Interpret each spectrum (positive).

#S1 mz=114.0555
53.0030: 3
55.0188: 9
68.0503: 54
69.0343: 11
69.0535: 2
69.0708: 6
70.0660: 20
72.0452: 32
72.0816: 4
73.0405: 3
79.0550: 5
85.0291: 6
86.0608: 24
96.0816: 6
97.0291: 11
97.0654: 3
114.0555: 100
Assigned ions: 72.0452 C3H6NO+, 68.0503 C4H6N+. C5H8NO2+; most likely C5H7NO2 as [M+H]+. No structure assigned. (p = 0.83). It comes off at 61 s.

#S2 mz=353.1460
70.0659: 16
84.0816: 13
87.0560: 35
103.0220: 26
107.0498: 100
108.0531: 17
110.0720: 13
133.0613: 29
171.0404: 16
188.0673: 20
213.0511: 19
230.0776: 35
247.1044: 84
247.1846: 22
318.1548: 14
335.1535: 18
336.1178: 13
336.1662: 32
Tentative composition C15H21N4O6+. (p = 0.57). It comes off at 64 s.

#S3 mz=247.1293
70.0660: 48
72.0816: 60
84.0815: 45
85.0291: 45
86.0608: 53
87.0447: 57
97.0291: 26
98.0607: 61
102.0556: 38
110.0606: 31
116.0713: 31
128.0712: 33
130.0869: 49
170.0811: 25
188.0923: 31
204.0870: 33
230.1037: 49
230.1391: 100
Tentative composition C10H19N2O5+. (p = 0.89). It comes off at 61 s.

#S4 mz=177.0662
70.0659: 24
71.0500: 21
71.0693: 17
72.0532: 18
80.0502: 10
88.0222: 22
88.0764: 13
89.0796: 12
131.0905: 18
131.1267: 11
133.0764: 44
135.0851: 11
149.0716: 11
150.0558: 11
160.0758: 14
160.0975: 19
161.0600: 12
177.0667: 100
Tentative composition C9H9N2O2+. It comes off at 62 s.

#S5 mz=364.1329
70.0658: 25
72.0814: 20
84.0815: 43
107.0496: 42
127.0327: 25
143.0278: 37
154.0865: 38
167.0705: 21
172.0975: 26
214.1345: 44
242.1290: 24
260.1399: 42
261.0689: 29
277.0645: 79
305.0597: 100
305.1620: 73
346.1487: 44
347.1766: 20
Neutral losses: C3H9N to 305.0597. Small ions: 172.0975 C8H14NO3+, 107.0496 C7H7O+, 84.0815 C5H10N+, 72.0814 C4H10N+, 70.0658 C4H8N+. Commonly read as 84.0815 (lysine or pipecolate immonium), 70.0658 (proline immonium), though other structures fit. It comes off at 69 s.

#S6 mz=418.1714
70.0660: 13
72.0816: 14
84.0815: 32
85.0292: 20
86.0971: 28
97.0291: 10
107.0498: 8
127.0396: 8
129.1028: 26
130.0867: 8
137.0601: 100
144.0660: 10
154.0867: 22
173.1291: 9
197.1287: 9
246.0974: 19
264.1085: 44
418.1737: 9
C18H28NO10+; most likely C18H27NO10 as [M+H]+. No structure assigned. (p = 0.82). It comes off at 66 s.

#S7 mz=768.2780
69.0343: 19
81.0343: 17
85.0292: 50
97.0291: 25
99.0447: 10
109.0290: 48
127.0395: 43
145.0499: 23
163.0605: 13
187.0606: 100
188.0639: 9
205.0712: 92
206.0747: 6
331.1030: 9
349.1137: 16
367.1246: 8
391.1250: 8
Tentatively CC(=O)OCC1OC(O)C(O)C(OC2OC(CO)C(O)C(OC3OC(CO)C(O)C(OC(C)=O)C3OC3OC(CO)C(O)C(O)C3O)C2O)C1O or a related isomer (C28H46O23, [M+NH4]+). Class: Organooxygen compounds. (p = 0.51). It comes off at 64 s.

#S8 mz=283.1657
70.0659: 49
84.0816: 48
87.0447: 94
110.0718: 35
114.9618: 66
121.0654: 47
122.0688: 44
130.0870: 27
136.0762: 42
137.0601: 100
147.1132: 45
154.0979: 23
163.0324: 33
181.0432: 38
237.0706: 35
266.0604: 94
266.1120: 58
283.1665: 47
C14H23N2O4+; most likely C14H22N2O4 as [M+H]+. No structure assigned. This scan alone may not settle the call. (p = 0.73). It comes off at 67 s.
Ranked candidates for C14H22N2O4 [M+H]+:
  COc1cc(CNCCCCC(N)C(=O)O)ccc1O: 14%
  COc1cc(CNC(CCCCN)C(=O)O)ccc1O: 8%
  something else: 78%

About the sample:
Species: Cyrtopodium glutiniferum
Acquired on: Q Exactive Plus
Preparation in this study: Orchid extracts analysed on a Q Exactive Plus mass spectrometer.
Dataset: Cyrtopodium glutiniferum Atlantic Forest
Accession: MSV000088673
